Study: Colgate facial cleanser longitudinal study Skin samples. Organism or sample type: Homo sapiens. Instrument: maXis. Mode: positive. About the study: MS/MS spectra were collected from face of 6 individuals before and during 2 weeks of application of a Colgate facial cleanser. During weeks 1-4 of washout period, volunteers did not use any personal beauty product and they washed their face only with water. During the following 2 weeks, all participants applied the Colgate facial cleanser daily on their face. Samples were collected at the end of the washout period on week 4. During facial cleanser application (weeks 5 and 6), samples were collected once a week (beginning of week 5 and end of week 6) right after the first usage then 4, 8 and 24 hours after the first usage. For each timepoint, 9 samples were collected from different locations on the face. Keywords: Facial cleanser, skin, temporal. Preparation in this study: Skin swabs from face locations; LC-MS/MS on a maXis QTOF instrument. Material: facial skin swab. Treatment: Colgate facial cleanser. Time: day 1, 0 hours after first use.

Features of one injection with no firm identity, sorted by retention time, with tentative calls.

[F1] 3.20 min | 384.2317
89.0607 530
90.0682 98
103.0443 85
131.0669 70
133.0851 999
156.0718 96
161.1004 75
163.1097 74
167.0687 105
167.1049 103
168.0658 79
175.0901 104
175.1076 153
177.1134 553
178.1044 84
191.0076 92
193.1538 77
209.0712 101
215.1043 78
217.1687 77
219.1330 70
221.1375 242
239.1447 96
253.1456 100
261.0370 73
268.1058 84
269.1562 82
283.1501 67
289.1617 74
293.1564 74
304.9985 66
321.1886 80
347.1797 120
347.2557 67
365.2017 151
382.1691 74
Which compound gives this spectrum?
Ion formula probably C18H35NNaO6+. This ion alone may not settle the call. (p = 0.70).
Peak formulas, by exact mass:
- m/z 89.0607 C4H9O2+
- m/z 133.0851 C6H13O3+
- m/z 163.1097 C9H16NaO+
- m/z 167.1049 C8H16NaO2+
- m/z 168.0658 C8H10NO3+
- m/z 175.1076 C10H16NaO+
- m/z 221.1375 C10H21O5+ (loss of C8H14NNaO)
- m/z 283.1501 C13H24NaO5+ (loss of C5H11NO)

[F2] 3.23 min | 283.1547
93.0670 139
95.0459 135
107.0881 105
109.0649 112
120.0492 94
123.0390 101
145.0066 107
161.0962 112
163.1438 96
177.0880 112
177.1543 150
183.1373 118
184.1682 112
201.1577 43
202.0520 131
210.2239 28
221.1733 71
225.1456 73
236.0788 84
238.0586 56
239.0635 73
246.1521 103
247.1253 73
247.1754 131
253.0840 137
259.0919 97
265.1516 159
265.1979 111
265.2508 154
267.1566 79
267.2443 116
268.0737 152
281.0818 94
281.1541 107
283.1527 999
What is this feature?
Ion formula probably C15H23O5+. A better scan would help confirm this. Some main peaks are unassigned, so the spectrum may be mixed.

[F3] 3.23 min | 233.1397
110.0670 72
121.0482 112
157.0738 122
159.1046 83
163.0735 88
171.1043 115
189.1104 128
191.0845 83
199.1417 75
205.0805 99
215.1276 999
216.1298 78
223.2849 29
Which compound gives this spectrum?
Ion C11H21O5+, likely [M+H]+ of C11H20O5; structure open. A better scan would help confirm this. (p = 0.86).
Ranked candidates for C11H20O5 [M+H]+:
- 9-(2-hydroxyethoxy)-9-oxononanoic acid, O=C(O)CCCCCCCC(=O)OCCO (in silico): 0.15
- other: 0.85
Peak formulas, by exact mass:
- m/z 121.0482 C4H9O4+ (loss of C7H12O)
- m/z 189.1104 C9H17O4+ (loss of C2H4O)
- m/z 215.1276 C11H19O4+ (loss of H2O)

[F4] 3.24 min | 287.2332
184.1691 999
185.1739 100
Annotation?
Ion formula probably C15H31N2O3+. (p = 0.83).
Peak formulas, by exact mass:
- m/z 184.1691 C11H22NO+ (loss of C4H9NO2)

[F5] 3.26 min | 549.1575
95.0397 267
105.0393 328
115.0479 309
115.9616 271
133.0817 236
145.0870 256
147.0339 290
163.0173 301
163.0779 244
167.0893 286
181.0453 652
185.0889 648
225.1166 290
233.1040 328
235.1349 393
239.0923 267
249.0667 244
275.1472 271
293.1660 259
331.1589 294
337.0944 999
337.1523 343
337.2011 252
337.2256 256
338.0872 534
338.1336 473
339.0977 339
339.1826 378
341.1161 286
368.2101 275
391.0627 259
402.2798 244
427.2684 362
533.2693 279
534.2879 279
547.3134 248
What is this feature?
Ion formula probably C24H30NaO13+. A better scan would help confirm this.

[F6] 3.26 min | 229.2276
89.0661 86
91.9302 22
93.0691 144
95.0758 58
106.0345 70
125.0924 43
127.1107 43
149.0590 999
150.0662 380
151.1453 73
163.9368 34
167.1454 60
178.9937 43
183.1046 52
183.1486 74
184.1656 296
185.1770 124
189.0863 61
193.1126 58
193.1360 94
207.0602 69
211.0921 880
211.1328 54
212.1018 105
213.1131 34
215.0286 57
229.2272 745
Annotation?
The ion is C13H29N2O+. A better scan would help confirm this. Some main peaks are unassigned, so the spectrum may be mixed.

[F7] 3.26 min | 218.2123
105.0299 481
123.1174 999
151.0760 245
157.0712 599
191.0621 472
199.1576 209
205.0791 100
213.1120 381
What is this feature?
Ion formula probably C12H28NO2+. A better scan would help confirm this.

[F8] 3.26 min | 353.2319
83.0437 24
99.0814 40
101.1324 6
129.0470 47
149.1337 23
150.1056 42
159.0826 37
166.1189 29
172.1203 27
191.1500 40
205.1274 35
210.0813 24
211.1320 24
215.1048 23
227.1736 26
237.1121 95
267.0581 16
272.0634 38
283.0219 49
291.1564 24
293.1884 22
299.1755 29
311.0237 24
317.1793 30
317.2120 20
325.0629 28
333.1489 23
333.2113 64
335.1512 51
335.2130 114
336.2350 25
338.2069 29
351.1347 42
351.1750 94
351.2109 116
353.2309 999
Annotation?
Ion formula probably C20H33O5+. A better scan would help confirm this.

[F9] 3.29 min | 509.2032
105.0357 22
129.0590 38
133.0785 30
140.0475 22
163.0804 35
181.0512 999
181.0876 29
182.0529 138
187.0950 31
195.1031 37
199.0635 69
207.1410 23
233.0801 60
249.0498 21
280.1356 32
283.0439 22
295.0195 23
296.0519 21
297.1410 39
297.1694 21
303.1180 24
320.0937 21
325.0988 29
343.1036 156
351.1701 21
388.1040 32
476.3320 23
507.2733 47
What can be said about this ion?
Ion formula probably C25H33O11+. A better scan would help confirm this.

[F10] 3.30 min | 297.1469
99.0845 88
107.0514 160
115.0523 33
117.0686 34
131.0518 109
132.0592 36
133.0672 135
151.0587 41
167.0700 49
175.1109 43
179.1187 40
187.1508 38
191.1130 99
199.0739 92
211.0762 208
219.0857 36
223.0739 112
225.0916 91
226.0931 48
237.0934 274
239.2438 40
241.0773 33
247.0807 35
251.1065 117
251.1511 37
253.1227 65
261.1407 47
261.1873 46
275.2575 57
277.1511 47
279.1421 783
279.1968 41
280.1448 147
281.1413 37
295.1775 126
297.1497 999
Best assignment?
The ion is C19H21O3+. A better scan would help confirm this.

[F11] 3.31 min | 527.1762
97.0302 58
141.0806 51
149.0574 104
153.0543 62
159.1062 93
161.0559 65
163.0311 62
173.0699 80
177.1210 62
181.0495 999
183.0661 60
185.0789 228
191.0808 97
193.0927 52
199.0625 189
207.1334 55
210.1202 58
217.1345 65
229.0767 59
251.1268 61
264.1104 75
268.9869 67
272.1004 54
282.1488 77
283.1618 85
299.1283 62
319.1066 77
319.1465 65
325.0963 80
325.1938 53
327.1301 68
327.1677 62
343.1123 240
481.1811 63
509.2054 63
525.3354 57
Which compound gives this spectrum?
Ion C24H31O13+, likely [M+H]+ of C24H30O13; structure open. A better scan would help confirm this. (p = 0.76).
Ranked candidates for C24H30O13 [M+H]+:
- COc1cc(C(=O)OCC2OC(Oc3cc(OC)c(OC)c(OC)c3)C(O)C(O)C2O)cc(OC)c1O: 0.15
- other: 0.85
Peak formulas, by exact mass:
- m/z 153.0543 C8H9O3+
- m/z 181.0495 C9H9O4+
- m/z 183.0661 C9H11O4+
- m/z 251.1268 C14H19O4+
- m/z 299.1283 C18H19O4+
- m/z 327.1301 C12H23O10+

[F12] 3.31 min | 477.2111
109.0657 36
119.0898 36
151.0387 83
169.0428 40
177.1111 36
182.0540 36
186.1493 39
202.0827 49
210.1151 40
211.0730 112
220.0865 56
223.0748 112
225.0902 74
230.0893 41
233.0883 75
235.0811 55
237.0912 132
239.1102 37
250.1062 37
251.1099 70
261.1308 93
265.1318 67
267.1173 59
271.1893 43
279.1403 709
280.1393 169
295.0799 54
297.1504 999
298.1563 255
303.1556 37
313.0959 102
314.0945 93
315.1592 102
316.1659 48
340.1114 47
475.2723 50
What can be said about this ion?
Ion C25H33O9+, likely [M+H]+ of C25H32O9; structure open.

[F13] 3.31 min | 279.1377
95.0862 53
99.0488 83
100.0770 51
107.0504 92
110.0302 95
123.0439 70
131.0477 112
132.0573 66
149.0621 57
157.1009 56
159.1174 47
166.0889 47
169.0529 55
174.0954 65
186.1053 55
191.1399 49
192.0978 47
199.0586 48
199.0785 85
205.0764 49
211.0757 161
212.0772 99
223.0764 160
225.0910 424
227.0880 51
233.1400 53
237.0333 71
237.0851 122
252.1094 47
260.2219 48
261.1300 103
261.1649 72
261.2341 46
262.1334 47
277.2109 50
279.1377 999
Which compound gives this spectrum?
The ion is C19H19O2+.

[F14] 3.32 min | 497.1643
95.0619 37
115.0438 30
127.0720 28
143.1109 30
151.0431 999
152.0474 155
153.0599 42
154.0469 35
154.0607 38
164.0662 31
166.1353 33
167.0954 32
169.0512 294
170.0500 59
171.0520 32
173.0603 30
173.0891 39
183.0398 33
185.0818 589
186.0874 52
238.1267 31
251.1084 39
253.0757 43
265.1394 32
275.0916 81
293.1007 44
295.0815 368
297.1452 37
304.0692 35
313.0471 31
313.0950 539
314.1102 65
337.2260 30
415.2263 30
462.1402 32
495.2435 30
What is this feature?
The ion is C23H29O12+. A better scan would help confirm this. Some main peaks are unassigned, so the spectrum may be mixed.

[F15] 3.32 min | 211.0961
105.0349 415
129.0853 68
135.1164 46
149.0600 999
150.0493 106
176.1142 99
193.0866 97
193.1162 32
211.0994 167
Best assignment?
[M+H]+ of C11H14O4, probably 2-(2-Hydroxyethoxy)ethyl benzoate, O=C(OCCOCCO)c1ccccc1. Class: Benzene and substituted derivatives. A better scan would help confirm this. (p = 0.77).
Ranked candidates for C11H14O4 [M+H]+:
- 2-(2-Hydroxyethoxy)ethyl benzoate, O=C(OCCOCCO)c1ccccc1: 0.77
- other: 0.23
Peak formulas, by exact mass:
- m/z 149.0600 C9H9O2+ (piece *CCOC(=O)c1ccccc1)
- m/z 193.0866 C11H13O3+ (loss of H2O)

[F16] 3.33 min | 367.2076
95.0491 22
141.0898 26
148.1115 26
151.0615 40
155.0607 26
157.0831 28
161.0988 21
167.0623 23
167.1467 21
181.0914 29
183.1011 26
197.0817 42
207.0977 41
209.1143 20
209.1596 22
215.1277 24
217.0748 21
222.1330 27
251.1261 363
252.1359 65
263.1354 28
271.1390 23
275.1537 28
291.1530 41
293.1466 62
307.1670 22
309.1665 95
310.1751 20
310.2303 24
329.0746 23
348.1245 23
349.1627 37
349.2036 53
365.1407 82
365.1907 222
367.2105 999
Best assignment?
Ion formula probably C18H32NaO6+. A better scan would help confirm this.
